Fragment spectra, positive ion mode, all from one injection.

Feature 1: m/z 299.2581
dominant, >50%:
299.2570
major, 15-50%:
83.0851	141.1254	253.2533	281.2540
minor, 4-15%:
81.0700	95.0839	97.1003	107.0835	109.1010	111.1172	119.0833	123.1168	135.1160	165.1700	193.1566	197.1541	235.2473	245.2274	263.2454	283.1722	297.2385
Ion formula probably C18H35O3+. Eluted at 6.7 min.

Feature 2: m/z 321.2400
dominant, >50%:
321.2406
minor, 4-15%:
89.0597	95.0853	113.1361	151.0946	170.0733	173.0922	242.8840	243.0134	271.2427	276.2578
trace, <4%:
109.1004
Ion formula probably C20H33O3+. A better scan would help confirm this. Eluted at 6.7 min.

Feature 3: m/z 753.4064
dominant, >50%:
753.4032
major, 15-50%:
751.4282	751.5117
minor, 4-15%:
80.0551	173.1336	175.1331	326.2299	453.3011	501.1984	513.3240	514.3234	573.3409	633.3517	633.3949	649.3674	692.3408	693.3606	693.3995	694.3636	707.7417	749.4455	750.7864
Losses from the precursor: C6H12O6 to 573.3409. No formula scored well. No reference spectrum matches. Eluted at 6.7 min.

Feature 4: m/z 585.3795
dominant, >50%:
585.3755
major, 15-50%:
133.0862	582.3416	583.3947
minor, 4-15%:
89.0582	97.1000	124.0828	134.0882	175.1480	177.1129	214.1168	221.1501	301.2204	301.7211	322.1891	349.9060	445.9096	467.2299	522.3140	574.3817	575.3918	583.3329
By mass alone: 133.0862 C6H13O3+, 97.1000 C7H13+. Often a marker: 133.0862 (polyethylene glycol unit); isomers are possible. No formula scored well. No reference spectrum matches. Eluted at 6.8 min.

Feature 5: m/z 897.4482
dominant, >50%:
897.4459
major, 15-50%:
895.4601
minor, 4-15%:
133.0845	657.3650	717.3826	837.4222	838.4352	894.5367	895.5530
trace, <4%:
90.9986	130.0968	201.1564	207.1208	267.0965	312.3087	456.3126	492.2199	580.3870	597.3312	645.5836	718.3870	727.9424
Ion formula probably C43H70NaO18+. A better scan would help confirm this. Eluted at 6.8 min.

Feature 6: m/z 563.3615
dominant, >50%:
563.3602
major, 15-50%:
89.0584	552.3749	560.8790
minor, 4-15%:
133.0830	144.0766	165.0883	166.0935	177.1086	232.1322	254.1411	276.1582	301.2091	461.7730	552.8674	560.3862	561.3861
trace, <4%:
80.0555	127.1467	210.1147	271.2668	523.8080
By mass alone: 127.1467 C9H19+, 89.0584 C4H9O2+. Often a marker: 89.0584 (polyethylene glycol unit); isomers are possible. No formula scored well. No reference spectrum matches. Eluted at 6.8 min.

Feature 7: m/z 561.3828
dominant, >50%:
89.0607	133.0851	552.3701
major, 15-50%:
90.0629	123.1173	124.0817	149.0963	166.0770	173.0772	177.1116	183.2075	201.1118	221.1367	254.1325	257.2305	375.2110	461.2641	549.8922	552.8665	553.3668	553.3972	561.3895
By mass alone: 149.0963 C10H13O+. No formula scored well. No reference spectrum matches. Eluted at 6.8 min.

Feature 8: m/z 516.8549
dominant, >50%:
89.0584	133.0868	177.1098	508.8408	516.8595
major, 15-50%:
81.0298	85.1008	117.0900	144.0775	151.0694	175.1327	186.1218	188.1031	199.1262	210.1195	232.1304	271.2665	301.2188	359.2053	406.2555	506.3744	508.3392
By mass alone: 89.0584 C4H9O2+, 85.1008 C6H13+. Often a marker: 89.0584 (polyethylene glycol unit); isomers are possible. No formula scored well. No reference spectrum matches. Eluted at 6.8 min.

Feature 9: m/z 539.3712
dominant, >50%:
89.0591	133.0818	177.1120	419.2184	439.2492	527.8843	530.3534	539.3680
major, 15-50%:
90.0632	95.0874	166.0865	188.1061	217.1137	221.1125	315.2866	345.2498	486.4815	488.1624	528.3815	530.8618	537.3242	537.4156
By mass alone: 166.0865 C9H12NO2+, 89.0591 C4H9O2+. Often a marker: 89.0591 (polyethylene glycol unit); isomers are possible. No formula scored well. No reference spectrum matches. Eluted at 6.8 min.

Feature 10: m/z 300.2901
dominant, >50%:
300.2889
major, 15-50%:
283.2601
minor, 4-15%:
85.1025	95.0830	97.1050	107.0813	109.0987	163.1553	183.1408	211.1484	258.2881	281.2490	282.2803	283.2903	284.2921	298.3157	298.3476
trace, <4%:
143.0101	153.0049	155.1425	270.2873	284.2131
Ion formula C18H38NO2+; adduct and structure open. Eluted at 6.8 min.

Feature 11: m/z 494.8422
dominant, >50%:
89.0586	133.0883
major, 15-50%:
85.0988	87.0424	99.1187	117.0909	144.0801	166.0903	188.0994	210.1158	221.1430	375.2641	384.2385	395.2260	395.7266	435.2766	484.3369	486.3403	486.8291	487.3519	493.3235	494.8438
By mass alone: 144.0801 C10H10N+, 117.0909 C6H13O2+, 89.0586 C4H9O2+. Often a marker: 89.0586 (polyethylene glycol unit); isomers are possible. No formula scored well. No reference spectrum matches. Eluted at 6.8 min.

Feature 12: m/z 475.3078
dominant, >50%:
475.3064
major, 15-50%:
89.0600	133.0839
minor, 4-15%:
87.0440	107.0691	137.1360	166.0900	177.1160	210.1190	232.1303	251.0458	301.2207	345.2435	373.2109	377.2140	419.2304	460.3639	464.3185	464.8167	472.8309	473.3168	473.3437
By mass alone: 107.0691 C4H11O3+, 89.0600 C4H9O2+, 87.0440 C4H7O2+. Often a marker: 89.0600 (polyethylene glycol unit); isomers are possible. No formula scored well. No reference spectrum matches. Eluted at 6.8 min.

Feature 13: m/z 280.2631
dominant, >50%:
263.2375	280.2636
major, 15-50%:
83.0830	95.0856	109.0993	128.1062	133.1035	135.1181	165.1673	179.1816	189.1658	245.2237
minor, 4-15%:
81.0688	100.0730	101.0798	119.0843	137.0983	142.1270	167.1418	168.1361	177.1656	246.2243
Ion formula probably C18H34NO+. Eluted at 6.9 min.

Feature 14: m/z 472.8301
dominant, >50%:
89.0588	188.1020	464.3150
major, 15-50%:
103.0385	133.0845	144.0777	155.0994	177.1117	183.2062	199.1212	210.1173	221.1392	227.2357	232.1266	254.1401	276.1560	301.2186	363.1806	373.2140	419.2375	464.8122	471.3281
By mass alone: 103.0385 C4H7O3+, 89.0588 C4H9O2+. Often a marker: 89.0588 (polyethylene glycol unit); isomers are possible. No formula scored well. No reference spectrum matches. Eluted at 6.9 min.

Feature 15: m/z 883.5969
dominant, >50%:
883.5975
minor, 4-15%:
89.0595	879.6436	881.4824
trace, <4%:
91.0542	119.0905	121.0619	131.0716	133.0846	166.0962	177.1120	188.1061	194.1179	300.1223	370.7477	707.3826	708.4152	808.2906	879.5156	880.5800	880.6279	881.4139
Ion formula probably C43H88NaO16+. Another ion of the same compound would help confirm this. Eluted at 6.9 min.

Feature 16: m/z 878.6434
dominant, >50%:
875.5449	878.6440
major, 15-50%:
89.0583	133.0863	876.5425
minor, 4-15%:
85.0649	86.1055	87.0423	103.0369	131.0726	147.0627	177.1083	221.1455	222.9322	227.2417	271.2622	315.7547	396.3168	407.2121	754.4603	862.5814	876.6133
By mass alone: 133.0863 C6H13O3+, 85.0649 C5H9O+. Often a marker: 133.0863 (polyethylene glycol unit); isomers are possible. No formula scored well. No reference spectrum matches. Eluted at 6.9 min.

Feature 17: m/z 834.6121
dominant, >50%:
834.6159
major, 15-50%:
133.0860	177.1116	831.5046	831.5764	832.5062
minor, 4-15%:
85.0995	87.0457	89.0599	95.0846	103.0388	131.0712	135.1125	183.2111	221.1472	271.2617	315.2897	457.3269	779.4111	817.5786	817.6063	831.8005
Ion formula probably C41H88NO15+. A better scan would help confirm this. Eluted at 6.9 min.

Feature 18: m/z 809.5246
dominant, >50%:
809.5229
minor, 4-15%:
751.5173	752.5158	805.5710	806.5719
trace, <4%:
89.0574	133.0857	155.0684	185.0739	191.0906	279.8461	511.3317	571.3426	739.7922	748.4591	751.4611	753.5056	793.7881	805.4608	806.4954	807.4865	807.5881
Ion formula probably C39H78NaO15+. A better scan would help confirm this. Eluted at 6.9 min.

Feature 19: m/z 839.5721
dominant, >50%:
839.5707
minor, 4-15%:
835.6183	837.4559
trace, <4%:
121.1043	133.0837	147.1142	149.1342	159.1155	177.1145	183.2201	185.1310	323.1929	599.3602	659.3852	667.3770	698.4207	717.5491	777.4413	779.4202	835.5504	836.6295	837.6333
Ion formula probably C41H84NaO15+. Another ion of the same compound would help confirm this. Eluted at 6.9 min.

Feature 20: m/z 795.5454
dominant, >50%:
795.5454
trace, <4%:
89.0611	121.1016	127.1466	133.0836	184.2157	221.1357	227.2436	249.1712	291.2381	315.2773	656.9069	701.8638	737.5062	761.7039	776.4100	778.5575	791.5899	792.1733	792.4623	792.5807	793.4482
Ion formula probably C39H80NaO14+. Another ion of the same compound would help confirm this. Eluted at 6.9 min.

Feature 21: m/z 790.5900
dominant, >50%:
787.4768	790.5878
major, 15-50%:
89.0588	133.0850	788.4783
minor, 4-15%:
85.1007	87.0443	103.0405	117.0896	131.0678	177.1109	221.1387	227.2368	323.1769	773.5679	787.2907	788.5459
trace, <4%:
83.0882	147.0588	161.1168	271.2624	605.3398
Ion formula probably C39H84NO14+. A better scan would help confirm this. Eluted at 6.9 min.

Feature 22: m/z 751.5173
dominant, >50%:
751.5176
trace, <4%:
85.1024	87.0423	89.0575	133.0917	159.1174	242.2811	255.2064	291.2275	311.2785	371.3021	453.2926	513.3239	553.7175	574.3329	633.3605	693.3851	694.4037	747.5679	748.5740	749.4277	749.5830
Ion formula probably C37H76NaO13+. Another ion of the same compound would help confirm this. Eluted at 6.9 min.

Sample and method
Species: Homo sapiens
Instrument: maXis
Study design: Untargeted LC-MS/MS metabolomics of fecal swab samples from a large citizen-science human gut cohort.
Clinical group: unhealthy (not otherwise specified)
Extract: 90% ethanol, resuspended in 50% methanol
Material: feces
Study: AmericanGut3K dataset
Keywords: Fecal
MassIVE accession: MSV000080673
